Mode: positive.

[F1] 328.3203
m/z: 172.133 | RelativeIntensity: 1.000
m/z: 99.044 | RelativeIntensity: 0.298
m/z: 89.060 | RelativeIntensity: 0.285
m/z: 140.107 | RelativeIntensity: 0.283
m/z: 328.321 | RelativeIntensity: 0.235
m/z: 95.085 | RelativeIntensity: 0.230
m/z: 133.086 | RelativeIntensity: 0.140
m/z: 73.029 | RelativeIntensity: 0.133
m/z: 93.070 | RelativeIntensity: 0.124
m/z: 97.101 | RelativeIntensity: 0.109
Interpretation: By mass alone: 172.133 C9H18NO2+, 99.044 C5H7O2+, 97.101 C7H13+, 95.085 C7H11+, 93.070 C7H9+, 89.060 C4H9O2+, 73.029 C3H5O2+. No formula scored well. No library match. RT 3.6 min.

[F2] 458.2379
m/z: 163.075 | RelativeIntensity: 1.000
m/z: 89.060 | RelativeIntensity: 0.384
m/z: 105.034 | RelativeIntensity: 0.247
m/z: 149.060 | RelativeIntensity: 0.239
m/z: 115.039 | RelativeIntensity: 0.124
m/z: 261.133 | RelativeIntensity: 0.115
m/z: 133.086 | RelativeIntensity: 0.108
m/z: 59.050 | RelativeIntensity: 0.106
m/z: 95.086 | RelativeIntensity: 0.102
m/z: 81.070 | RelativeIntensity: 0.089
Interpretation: Ion C22H36NO9+, likely [M+NH4]+ of C22H32O9; structure open. Likely class: Benzene and substituted derivatives. This scan alone may not settle the call. RT 3.6 min.
Annotated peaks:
  59.050 C3H7O+
  81.070 C6H9+
  89.060 C4H9O2+
  95.086 C7H11+
  105.034 C7H5O+
  115.039 C5H7O3+
  133.086 C6H13O3+
  149.060 C9H9O2+
  163.075 C10H11O2+
  261.133 C12H21O6+

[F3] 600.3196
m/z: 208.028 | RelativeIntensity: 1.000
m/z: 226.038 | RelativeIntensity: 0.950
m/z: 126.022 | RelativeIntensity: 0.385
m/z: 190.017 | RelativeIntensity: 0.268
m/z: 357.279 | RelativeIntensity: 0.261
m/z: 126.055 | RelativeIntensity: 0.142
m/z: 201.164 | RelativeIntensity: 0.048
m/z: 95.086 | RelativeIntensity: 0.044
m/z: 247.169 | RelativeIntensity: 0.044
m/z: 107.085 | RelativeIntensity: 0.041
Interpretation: Best ion formula, uncertain: C30H50NO9S+. This ion alone may not settle the call. RT 3.6 min.
Annotated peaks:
  95.086 C7H11+
  107.085 C8H11+
  126.022 C2H8NO3S+
  126.055 C6H8NO2+
  190.017 C6H8NO4S+
  201.164 C15H21+
  208.028 C6H10NO5S+
  226.038 C6H12NO6S+
  247.169 C16H23O2+
  357.279 C24H37O2+

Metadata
Source given for the study: environmental samples
Acquired on: Q Exactive
Preparation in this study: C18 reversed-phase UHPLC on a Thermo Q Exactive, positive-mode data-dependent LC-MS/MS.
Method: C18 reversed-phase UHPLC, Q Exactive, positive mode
Project: EMP 500 Metabolomics
Keywords: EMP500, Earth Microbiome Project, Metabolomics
